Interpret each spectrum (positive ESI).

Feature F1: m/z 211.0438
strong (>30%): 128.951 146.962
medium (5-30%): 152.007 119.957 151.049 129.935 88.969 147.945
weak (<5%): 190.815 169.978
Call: Reads as inorganic or metal-containing ion. Retention 495 s.

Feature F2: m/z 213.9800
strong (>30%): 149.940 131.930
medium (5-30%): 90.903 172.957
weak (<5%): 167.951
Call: Reads as inorganic or metal-containing ion. Retention 505 s.

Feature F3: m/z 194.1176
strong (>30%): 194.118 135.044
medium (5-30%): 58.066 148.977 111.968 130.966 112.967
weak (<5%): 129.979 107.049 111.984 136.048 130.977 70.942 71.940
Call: C11H16NO2+; most likely C11H16NO2 as [M]+. No structure assigned. Retention 498 s.
Chance of each structure for C11H16NO2 [M]+: (4-carboxyphenyl)methyl-trimethylazanium, C[N+](C)(C)Cc1ccc(C(=O)O)cc1 (0.53) | not listed (0.47)
Peaks: 58.066 C3H8N+ | 107.049 C7H7O+ (C4H9NO lost) | 135.044 C8H7O2+ (C3H9N lost) | 194.118 C11H16NO2+ precursor

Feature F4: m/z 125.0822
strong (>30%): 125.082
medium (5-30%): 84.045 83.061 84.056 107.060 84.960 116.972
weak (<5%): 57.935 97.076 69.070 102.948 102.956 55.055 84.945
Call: By mass alone: 97.076 C5H9N2+, 84.056 C3H6N3+, 84.045 C4H6NO+, 83.061 C4H7N2+, 69.070 C5H9+, 55.055 C4H7+. Commonly read as 84.045 (glutamate or glutamine fragment), though other structures fit. Formula: undetermined. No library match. Retention 500 s.

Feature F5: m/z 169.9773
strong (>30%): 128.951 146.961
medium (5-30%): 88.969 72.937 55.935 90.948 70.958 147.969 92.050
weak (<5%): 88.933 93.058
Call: Reads as inorganic or metal-containing ion. Retention 501 s.

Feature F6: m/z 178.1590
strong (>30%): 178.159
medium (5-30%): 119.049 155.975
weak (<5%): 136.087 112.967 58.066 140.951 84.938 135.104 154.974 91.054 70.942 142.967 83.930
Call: Composition C12H20N+; not identified further. A better scan would help confirm this. Retention 507 s.

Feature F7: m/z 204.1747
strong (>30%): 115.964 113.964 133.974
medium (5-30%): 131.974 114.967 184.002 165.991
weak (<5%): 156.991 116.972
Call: Tentative composition C14H22N+. This ion alone may not settle the call. Much of the strong signal is not assigned to this ion. Retention 504 s.

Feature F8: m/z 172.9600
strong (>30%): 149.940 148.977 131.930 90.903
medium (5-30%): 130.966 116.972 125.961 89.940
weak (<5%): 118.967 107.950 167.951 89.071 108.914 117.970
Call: Reads as inorganic or metal-containing ion. Retention 506 s.

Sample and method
Sample origin: Rattus
Instrument: Q Exactive
Preparation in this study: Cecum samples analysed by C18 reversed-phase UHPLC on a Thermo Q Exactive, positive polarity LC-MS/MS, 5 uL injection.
Material: cecum
Method: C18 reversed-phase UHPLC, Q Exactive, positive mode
Study: SEED - Rat Cecum
